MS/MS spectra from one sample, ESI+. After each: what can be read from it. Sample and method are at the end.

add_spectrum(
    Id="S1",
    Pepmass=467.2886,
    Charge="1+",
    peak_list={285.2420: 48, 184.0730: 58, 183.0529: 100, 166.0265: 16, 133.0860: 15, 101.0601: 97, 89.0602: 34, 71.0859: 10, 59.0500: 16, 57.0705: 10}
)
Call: Small ions: 133.0860 C6H13O3+, 101.0601 C5H9O2+, 89.0602 C4H9O2+, 71.0859 C5H11+, 59.0500 C3H7O+. Eluted at 15.0 min.

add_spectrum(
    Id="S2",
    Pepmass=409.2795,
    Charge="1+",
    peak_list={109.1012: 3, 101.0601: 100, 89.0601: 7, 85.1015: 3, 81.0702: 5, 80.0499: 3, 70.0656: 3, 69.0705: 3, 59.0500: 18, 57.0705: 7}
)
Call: Assigned ions: 101.0601 C5H9O2+, 89.0601 C4H9O2+, 81.0702 C6H9+, 59.0500 C3H7O+, 57.0705 C4H9+. C20H41O8+; most likely C20H40O8 as [M+H]+. No structure assigned. Estimated probability 0.72. Eluted at 15.2 min.
Ranked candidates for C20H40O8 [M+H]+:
  CC(=O)OCC(C)OCC(C)OCC(C)OCC(C)OCC(C)OCC(C)O (in silico), p=0.05
  CC(=O)OC(C)COC(C)COC(C)COC(C)COC(C)COC(C)CO (in silico), p=0.05
  none of these, p=0.90

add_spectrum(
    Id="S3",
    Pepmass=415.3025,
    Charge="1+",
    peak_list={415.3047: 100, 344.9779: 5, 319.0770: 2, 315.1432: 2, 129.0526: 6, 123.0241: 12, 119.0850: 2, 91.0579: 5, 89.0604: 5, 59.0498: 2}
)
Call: Small ions: 89.0604 C4H9O2+, 59.0498 C3H7O+. Eluted at 15.1 min.

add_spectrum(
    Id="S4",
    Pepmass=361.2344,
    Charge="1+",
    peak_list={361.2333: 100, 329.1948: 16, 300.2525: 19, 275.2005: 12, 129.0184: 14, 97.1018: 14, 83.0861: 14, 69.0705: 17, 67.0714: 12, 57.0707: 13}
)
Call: Small ions: 97.1018 C7H13+, 83.0861 C6H11+, 69.0705 C5H9+, 57.0707 C4H9+. Eluted at 15.0 min.

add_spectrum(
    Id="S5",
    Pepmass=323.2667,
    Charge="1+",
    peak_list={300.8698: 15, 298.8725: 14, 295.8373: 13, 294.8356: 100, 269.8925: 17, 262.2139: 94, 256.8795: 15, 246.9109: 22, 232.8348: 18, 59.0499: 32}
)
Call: Small ions: 59.0499 C3H7O+. Eluted at 14.6 min.

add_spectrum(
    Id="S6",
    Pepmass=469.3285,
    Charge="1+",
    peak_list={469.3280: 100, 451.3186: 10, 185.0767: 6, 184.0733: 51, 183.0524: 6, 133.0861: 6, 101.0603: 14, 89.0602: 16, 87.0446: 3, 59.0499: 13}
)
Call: Mass differences fit H2O to 451.3186. Small ions: 133.0861 C6H13O3+, 101.0603 C5H9O2+, 89.0602 C4H9O2+, 87.0446 C4H7O2+, 59.0499 C3H7O+. Eluted at 15.0 min.

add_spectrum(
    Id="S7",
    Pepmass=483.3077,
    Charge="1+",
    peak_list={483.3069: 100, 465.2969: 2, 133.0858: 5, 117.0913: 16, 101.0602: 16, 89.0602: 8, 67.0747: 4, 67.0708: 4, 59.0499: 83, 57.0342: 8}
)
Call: Tentative formulas, best first: C23H48O8P+, score 0.70; C28H44NaO5+, score 0.13; C25H43N2O7+, score 0.12. The first would be C23H47O8P as [M+H]+. If C23H48O8P+: assigned ions: 117.0913 C6H13O2+, 59.0499 C3H7O+. Eluted at 14.9 min.

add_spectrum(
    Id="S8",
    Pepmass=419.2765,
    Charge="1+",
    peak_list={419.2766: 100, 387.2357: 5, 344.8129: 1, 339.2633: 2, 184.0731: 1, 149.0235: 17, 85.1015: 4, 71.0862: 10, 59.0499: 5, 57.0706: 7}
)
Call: Small ions: 85.1015 C6H13+, 71.0862 C5H11+, 59.0499 C3H7O+, 57.0706 C4H9+. Tentative formulas, best first: C23H40NaO5+, score 0.16. Eluted at 15.7 min.

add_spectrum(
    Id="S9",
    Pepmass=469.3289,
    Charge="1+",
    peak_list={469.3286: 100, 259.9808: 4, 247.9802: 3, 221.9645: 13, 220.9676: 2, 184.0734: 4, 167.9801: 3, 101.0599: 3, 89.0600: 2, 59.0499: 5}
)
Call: Small ions: 101.0599 C5H9O2+, 89.0600 C4H9O2+, 59.0499 C3H7O+. Eluted at 15.5 min.

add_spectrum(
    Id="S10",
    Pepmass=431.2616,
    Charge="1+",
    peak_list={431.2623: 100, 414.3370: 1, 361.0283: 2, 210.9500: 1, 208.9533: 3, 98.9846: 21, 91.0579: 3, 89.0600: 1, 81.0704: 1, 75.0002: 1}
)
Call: C20H40NaO8+; most likely C20H40O8 as [M+Na]+. No structure assigned. Likely class: Carboxylic acids and derivatives. This ion alone may not settle the call. Estimated probability 0.88. Eluted at 14.6 min.

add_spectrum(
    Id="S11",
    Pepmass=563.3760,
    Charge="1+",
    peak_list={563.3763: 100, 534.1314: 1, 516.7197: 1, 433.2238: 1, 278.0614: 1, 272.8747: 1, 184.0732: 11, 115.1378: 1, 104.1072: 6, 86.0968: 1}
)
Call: Small ions: 104.1072 C5H14NO+, 86.0968 C5H12N+. Eluted at 15.0 min.

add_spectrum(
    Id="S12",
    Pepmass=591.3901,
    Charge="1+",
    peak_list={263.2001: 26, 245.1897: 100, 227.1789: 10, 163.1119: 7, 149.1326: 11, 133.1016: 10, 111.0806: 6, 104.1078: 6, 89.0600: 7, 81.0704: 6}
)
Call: Small ions: 163.1119 C11H15O+, 149.1326 C11H17+, 133.1016 C10H13+, 104.1078 C5H14NO+, 89.0600 C4H9O2+. Eluted at 15.0 min.

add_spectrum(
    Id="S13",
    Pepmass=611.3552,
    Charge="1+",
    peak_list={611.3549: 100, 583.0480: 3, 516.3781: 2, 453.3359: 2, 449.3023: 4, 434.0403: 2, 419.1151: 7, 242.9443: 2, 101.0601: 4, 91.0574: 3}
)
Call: Mass differences fit C6H10O5 to 449.3023. Main product ions: 449.3023 C28H42NaO3+, 101.0601 C5H9O2+. Tentative composition C34H52NaO8+. Eluted at 14.7 min.

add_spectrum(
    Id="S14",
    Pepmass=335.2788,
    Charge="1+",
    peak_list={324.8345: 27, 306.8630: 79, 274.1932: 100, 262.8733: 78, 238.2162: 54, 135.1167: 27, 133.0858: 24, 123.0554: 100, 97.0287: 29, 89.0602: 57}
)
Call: Peaks explained: 135.1167 C10H15+, 97.0287 C5H5O2+. Tentative composition C18H39O5+. Eluted at 14.5 min.

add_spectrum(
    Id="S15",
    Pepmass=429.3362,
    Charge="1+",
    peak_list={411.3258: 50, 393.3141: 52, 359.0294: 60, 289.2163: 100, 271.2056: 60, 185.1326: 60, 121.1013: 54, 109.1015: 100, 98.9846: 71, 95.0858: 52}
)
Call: Mass differences fit H2O to 411.3258. Small ions: 121.1013 C9H13+, 109.1015 C8H13+, 95.0858 C7H11+. Eluted at 15.8 min.

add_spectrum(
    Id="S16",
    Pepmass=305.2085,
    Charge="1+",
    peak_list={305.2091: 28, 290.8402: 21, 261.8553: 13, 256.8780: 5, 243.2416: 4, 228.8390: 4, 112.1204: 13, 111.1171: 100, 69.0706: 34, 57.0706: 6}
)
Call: Small ions: 111.1171 C8H15+, 69.0706 C5H9+, 57.0706 C4H9+. Eluted at 15.4 min.

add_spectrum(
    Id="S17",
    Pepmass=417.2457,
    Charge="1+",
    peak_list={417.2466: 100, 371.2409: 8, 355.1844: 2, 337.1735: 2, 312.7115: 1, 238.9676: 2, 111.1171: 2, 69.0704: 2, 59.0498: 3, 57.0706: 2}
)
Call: Mass differences fit CH2O2 to 371.2409. Tentative formulas, best first: C19H38NaO8+, score 0.55; C25H37O3S+, score 0.29. The first would be C19H38O8 as [M+Na]+. If C19H38NaO8+: main product ions: 371.2409 C18H36NaO6+, 59.0498 C3H7O+, 57.0706 C4H9+. Eluted at 15.0 min.

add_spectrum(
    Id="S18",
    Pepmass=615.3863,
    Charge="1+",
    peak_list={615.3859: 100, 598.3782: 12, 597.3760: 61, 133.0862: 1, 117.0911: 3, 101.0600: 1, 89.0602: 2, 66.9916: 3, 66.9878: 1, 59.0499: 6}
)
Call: Mass differences fit H2O to 597.3760. Fragment formulas: 597.3760 C34H54NaO7+, 117.0911 C6H13O2+, 59.0499 C3H7O+. Tentative composition C34H56NaO8+. Estimated probability 0.66. Eluted at 15.4 min.

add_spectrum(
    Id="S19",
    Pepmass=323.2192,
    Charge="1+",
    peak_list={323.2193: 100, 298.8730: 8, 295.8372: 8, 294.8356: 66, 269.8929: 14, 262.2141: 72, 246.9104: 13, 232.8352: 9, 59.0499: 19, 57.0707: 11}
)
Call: Small ions: 59.0499 C3H7O+, 57.0707 C4H9+. Eluted at 15.6 min.

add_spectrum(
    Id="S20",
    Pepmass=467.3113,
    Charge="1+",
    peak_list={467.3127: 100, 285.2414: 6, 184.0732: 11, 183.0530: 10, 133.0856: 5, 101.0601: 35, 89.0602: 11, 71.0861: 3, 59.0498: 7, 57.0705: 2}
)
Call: Small ions: 101.0601 C5H9O2+, 89.0602 C4H9O2+, 71.0861 C5H11+, 59.0498 C3H7O+, 57.0705 C4H9+. Eluted at 15.2 min.

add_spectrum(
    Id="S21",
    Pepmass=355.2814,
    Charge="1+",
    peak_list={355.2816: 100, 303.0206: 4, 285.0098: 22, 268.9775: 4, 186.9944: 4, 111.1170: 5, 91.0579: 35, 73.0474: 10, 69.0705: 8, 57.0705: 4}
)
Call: Small ions: 111.1170 C8H15+, 69.0705 C5H9+, 57.0705 C4H9+. Eluted at 15.3 min.

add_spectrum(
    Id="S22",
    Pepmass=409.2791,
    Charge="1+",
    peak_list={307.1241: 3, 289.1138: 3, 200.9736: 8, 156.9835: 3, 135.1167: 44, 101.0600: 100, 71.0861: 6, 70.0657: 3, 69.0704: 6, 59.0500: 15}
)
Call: C20H41O8+; most likely C20H40O8 as [M+H]+. No structure assigned. Likely class: Carboxylic acids and derivatives. A better scan would help confirm this. Estimated probability 0.89. Eluted at 14.7 min.

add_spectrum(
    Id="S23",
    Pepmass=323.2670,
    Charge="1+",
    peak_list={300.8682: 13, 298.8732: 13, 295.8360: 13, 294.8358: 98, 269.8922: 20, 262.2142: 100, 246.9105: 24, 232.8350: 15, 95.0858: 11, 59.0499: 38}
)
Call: Small ions: 95.0858 C7H11+, 59.0499 C3H7O+. Eluted at 15.0 min.

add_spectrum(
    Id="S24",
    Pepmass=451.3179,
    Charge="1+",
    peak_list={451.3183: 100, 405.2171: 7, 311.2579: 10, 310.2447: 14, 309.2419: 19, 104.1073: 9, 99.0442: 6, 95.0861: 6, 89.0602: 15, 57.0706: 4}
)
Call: Small ions: 104.1073 C5H14NO+, 99.0442 C5H7O2+, 95.0861 C7H11+, 89.0602 C4H9O2+, 57.0706 C4H9+. Eluted at 14.9 min.

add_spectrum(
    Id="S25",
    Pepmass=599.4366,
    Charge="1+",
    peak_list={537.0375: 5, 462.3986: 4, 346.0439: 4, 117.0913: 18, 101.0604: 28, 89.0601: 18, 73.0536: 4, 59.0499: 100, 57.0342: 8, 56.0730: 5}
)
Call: Main product ions: 117.0913 C6H13O2+, 101.0604 C5H9O2+, 89.0601 C4H9O2+, 59.0499 C3H7O+, 57.0342 C3H5O+. Tentatively CC(O)COC(C)COC(C)COC(C)COC(C)COCC(C)OCC(C)OCC(C)OCC(C)OCC(C)O or a related isomer (C30H62O11, [M+H]+). Likely class: Organooxygen compounds. Estimated probability 0.52. Eluted at 14.6 min.
Ranked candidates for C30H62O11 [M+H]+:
  PPG (10), CC(O)COC(C)COC(C)COC(C)COC(C)COC(C)COC(C)COC(C)COC(C)COC(C)CO, p=0.30
  CC(O)COC(C)COC(C)COC(C)COC(C)COCC(C)OCC(C)OCC(C)OCC(C)OCC(C)O, p=0.13
  none of these, p=0.57

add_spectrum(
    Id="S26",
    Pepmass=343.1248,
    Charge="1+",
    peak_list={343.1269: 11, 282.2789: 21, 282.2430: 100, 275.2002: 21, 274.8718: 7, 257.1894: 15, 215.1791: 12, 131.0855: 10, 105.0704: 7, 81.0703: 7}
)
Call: Small ions: 131.0855 C10H11+, 105.0704 C8H9+, 81.0703 C6H9+. Eluted at 15.0 min.

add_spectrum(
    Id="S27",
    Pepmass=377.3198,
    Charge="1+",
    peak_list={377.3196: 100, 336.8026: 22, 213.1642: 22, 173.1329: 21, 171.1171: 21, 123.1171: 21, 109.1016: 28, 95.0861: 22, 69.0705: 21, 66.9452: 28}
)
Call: Fragments: 213.1642 C16H21+, 109.1016 C8H13+, 95.0861 C7H11+. Tentative composition C28H41+. Estimated probability 0.77. Eluted at 15.5 min.

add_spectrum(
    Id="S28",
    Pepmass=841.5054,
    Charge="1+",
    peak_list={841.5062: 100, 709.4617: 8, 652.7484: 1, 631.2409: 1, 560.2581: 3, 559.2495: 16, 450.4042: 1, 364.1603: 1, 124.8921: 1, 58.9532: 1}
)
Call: Tentative composition C46H74NaO12+. A better scan would help confirm this. Eluted at 15.6 min.

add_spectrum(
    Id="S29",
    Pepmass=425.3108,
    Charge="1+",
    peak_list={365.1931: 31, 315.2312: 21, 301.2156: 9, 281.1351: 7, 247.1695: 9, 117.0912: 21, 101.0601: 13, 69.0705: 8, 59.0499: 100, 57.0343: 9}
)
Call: Assigned ions: 117.0912 C6H13O2+, 101.0601 C5H9O2+, 59.0499 C3H7O+. [M+H]+ of C21H44O8; probably PPG (7), CC(O)COC(C)COC(C)COC(C)COC(C)COC(C)COC(C)CO or a near isomer. Likely class: Organooxygen compounds. Estimated probability 0.87. Eluted at 14.4 min.
Ranked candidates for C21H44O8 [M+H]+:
  PPG (7), CC(O)COC(C)COC(C)COC(C)COC(C)COC(C)COC(C)CO, p=0.25
  CC(O)COCC(C)OCC(C)OCC(C)OCC(C)OCC(C)OCC(C)O, p=0.06
  none of these, p=0.69

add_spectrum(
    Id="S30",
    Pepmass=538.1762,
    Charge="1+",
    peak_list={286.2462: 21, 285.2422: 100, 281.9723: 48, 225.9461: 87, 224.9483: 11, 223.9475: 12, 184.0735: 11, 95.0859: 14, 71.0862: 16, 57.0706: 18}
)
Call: Small ions: 95.0859 C7H11+, 71.0862 C5H11+, 57.0706 C4H9+. Eluted at 15.5 min.

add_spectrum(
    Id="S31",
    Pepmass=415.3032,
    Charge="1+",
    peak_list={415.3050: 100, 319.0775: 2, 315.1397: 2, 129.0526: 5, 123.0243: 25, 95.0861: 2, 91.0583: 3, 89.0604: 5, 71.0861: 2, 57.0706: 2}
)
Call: Small ions: 95.0861 C7H11+, 89.0604 C4H9O2+, 71.0861 C5H11+, 57.0706 C4H9+. Eluted at 15.8 min.

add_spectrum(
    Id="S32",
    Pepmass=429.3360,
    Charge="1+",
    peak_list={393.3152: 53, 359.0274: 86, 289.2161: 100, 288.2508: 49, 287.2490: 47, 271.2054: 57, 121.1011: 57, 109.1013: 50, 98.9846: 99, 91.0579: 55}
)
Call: Mass differences fit 2 H2O to 393.3152. Fragments: 289.2161 C19H29O2+, 121.1011 C9H13+. C28H45O3+; most likely C28H44O3 as [M+H]+. No structure assigned. Estimated probability 0.76. Eluted at 15.4 min.

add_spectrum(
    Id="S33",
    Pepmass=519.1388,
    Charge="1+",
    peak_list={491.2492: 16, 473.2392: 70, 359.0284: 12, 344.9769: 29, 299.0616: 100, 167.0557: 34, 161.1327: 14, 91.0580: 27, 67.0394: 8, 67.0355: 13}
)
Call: Reads as siloxane background ion. Estimated probability 0.95. Eluted at 15.1 min.

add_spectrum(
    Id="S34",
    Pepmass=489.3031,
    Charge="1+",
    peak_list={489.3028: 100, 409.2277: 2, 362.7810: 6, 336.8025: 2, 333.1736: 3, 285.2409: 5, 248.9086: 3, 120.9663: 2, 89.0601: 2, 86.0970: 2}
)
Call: Small ions: 89.0601 C4H9O2+, 86.0970 C5H12N+. Eluted at 15.0 min.

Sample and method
Sample origin: Bathymodiolus azoricus
Instrument: Q Exactive
Preparation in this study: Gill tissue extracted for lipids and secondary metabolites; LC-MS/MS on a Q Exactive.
Sample: material: gill tissue
Dataset: Bathymodiolus comp
